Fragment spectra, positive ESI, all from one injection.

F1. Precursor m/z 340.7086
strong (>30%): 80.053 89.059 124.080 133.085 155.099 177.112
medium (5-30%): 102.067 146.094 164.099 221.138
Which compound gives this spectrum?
By mass alone: 89.059 C4H9O2+. Possible markers: 89.059 (polyethylene glycol unit). RT 185 s.

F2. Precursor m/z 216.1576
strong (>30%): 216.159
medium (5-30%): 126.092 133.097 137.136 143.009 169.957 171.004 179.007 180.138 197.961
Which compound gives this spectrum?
Not annotated. RT 159 s.

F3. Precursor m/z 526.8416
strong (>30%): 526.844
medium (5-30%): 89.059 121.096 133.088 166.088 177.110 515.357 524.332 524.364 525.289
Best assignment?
By mass alone: 121.096 C4H13N2O2+, 89.059 C4H9O2+. Possible markers: 89.059 (polyethylene glycol unit). RT 421 s.

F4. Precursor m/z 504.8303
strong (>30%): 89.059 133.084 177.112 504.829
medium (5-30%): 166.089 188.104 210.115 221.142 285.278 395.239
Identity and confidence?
By mass alone: 89.059 C4H9O2+. Possible markers: 89.059 (polyethylene glycol unit). RT 421 s.

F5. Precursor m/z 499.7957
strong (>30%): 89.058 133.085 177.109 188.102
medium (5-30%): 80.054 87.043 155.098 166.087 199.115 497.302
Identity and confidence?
By mass alone: 166.087 C9H12NO2+, 87.043 C4H7O2+. RT 239 s.

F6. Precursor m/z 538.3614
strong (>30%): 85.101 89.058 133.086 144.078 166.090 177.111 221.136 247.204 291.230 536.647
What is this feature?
By mass alone: 85.101 C6H13+. RT 374 s.

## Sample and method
Organism: Homo sapiens
Acquired on: maXis impact HD
Extract: 90% ethanol-water
Method: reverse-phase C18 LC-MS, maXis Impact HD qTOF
Material: stool (fecal swab)
Project: American Gut Phase 1 - Metabolomics
